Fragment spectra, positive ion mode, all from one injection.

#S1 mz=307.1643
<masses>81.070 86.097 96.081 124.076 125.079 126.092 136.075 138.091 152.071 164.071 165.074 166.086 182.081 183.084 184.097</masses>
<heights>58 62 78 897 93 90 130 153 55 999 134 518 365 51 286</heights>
<annotation>"C6H9+" "C5H12N+" "C6H10N+" "C7H10NO+" "" "C7H12NO+" "C8H10NO+" "C8H12NO+" "C8H10NO2+" "C9H10NO2+" "" "C9H12NO2+" "C9H12NO3+" "" "C9H14NO3+"</annotation>
Result: Tentative composition C16H23N2O4+. This scan alone may not settle the call. RT = 2.7 min

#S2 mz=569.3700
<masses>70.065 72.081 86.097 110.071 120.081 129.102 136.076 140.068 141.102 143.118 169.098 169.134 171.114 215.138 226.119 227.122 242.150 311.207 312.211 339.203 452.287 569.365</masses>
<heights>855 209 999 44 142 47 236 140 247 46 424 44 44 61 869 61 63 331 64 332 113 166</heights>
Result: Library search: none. Formula: undetermined. Low-mass fragments fit 120.081 C8H10N+, 86.097 C5H12N+, 72.081 C4H10N+, 70.065 C4H8N+. Often a marker: 86.097 (leucine or isoleucine immonium), 70.065 (proline immonium); isomers are possible. RT = 2.8 min

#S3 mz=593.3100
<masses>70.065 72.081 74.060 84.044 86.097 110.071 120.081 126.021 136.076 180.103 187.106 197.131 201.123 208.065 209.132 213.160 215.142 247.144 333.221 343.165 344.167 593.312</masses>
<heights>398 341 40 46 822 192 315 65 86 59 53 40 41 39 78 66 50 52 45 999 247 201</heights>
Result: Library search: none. Formula: undetermined. Low-mass fragments fit 120.081 C8H10N+, 86.097 C5H12N+, 72.081 C4H10N+, 70.065 C4H8N+. Often a marker: 120.081 (phenylalanine immonium), 86.097 (leucine or isoleucine immonium), 70.065 (proline immonium); isomers are possible. RT = 2.8 min

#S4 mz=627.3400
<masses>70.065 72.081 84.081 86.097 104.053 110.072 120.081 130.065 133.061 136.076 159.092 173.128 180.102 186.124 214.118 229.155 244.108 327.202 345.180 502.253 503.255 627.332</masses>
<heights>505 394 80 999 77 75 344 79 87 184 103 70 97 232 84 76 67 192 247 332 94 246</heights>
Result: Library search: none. Formula: undetermined. Low-mass fragments fit 159.092 C10H11N2+, 130.065 C9H8N+, 120.081 C8H10N+, 86.097 C5H12N+, 84.081 C5H10N+, 72.081 C4H10N+, 70.065 C4H8N+. Often a marker: 120.081 (phenylalanine immonium), 86.097 (leucine or isoleucine immonium), 70.065 (proline immonium); isomers are possible. RT = 2.9 min

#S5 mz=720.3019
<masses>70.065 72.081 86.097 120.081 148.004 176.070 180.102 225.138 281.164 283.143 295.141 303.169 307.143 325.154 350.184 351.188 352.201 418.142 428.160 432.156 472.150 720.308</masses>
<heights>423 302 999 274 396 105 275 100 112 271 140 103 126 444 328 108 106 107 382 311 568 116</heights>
<annotation>"C4H8N+" "C4H10N+" "C5H12N+" "C8H10N+" "" "C10H10NO2+" "C10H14NO2+" "" "" "" "" "" "" "" "" "" "" "" "" "" "" "precursor"</annotation>
Result: Likely formula C35H47N5O8S ([M+Na]+, ion C35H47N5NaO8S+). This ion alone may not settle the call. RT = 3.2 min

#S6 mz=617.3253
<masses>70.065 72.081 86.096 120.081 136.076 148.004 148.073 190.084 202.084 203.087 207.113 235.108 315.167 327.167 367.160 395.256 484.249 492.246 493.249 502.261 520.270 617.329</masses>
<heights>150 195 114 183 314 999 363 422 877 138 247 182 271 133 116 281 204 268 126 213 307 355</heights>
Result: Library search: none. Formula: undetermined. Low-mass fragments fit 120.081 C8H10N+, 86.096 C5H12N+, 72.081 C4H10N+, 70.065 C4H8N+. Often a marker: 120.081 (phenylalanine immonium), 70.065 (proline immonium); isomers are possible. RT = 3.3 min

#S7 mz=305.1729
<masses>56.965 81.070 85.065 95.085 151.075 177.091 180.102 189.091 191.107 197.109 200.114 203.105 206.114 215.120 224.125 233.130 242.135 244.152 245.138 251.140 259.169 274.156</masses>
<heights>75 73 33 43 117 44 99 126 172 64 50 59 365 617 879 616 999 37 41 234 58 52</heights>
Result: Tentative composition C18H25O4+. This spectrum alone may not be enough to confirm it. Some main peaks are unassigned, so the spectrum may be mixed. RT = 3.9 min

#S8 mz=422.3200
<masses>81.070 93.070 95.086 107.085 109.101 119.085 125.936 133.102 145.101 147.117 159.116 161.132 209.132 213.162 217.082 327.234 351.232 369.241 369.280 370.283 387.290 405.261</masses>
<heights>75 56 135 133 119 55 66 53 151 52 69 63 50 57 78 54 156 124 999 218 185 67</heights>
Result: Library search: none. Formula: undetermined. Low-mass fragments fit 161.132 C12H17+, 159.116 C12H15+, 147.117 C11H15+, 145.101 C11H13+, 133.102 C10H13+, 119.085 C9H11+, 109.101 C8H13+, 107.085 C8H11+, 95.086 C7H11+, 93.070 C7H9+, 81.070 C6H9+. RT = 4.0 min

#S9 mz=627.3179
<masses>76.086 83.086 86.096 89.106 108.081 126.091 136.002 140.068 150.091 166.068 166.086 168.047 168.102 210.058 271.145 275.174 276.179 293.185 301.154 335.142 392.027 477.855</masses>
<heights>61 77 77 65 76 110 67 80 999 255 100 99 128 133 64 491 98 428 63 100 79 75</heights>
<annotation>"" "C6H11+" "C5H12N+" "" "C7H10N+" "C7H12NO+" "" "" "C9H12NO+" "C9H12NS+" "C9H12NO2+" "C8H10NOS+" "C9H14NO2+" "C10H12NO2S+" "" "C16H23N2O2+" "" "C16H25N2O3+" "" "" "" ""</annotation>
Result: Likely formula C33H46N4O6S ([M+H]+, ion C33H47N4O6S+). RT = 4.0 min

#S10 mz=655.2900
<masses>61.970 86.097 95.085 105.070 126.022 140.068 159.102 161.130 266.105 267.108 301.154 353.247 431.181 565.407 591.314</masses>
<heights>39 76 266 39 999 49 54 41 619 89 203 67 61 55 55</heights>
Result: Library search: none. Formula: undetermined. Low-mass fragments fit 159.102 C8H15O3+, 95.085 C7H11+, 86.097 C5H12N+. RT = 4.2 min

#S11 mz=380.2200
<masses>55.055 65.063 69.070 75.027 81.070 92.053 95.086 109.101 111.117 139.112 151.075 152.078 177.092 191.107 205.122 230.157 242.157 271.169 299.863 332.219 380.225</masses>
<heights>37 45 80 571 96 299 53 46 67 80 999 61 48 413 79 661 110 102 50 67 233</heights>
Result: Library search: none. Formula: undetermined. Low-mass fragments fit 111.117 C8H15+, 95.086 C7H11+, 81.070 C6H9+, 69.070 C5H9+. RT = 4.8 min

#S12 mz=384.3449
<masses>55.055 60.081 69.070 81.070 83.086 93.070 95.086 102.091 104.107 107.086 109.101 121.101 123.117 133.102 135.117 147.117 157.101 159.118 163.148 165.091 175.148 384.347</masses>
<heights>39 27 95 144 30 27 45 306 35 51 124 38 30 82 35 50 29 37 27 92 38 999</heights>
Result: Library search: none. Ranked ion formulas (unconfirmed): C23H46NO3+, score 0.48. Low-mass fragments fit 163.148 C12H19+, 159.118 C12H15+, 157.101 C12H13+, 147.117 C11H15+, 135.117 C10H15+, 133.102 C10H13+, 123.117 C9H15+, 121.101 C9H13+, 109.101 C8H13+, 107.086 C8H11+, 104.107 C5H14NO+, 95.086 C7H11+, 93.070 C7H9+, 83.086 C6H11+, 81.070 C6H9+, 69.070 C5H9+, 60.081 C3H10N+, 55.055 C4H7+. RT = 5.0 min

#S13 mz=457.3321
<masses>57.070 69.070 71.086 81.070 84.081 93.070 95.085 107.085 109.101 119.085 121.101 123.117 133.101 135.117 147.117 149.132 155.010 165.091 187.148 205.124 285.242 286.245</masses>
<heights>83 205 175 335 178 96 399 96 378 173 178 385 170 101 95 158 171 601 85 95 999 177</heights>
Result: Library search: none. Formula: undetermined. Low-mass fragments fit 149.132 C11H17+, 147.117 C11H15+, 135.117 C10H15+, 133.101 C10H13+, 123.117 C9H15+, 121.101 C9H13+, 119.085 C9H11+, 109.101 C8H13+, 107.085 C8H11+, 95.085 C7H11+, 93.070 C7H9+, 84.081 C5H10N+, 81.070 C6H9+, 71.086 C5H11+, 69.070 C5H9+, 57.070 C4H9+. Often a marker: 84.081 (lysine or pipecolate immonium); isomers are possible. RT = 5.0 min

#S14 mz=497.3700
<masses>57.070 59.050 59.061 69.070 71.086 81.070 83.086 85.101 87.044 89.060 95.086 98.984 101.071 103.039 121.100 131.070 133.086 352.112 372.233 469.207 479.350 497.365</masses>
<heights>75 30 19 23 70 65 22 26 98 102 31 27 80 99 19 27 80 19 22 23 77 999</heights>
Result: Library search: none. Formula: undetermined. Low-mass fragments fit 103.039 C4H7O3+, 101.071 C4H9N2O+, 95.086 C7H11+, 89.060 C4H9O2+, 87.044 C4H7O2+, 85.101 C6H13+, 83.086 C6H11+, 81.070 C6H9+, 71.086 C5H11+, 69.070 C5H9+, 59.061 C2H7N2+, 59.050 C3H7O+, 57.070 C4H9+. Often a marker: 89.060 (polyethylene glycol unit); isomers are possible. RT = 5.6 min

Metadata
Organism or sample type: Mus musculus
Mass spectrometer: Q Exactive
Preparation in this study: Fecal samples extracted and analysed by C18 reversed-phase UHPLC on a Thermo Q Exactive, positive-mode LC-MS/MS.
Method: C18 RP UHPLC, Q Exactive, positive mode
Medium: high-fat diet
Treatment: sleep disruption
Strain: C57BL/6N
Latitude and longitude as deposited: 42.06 N, 87.67 W
Time: before sleep disruption
Material: feces
Study: ONR MouseStudy
MassIVE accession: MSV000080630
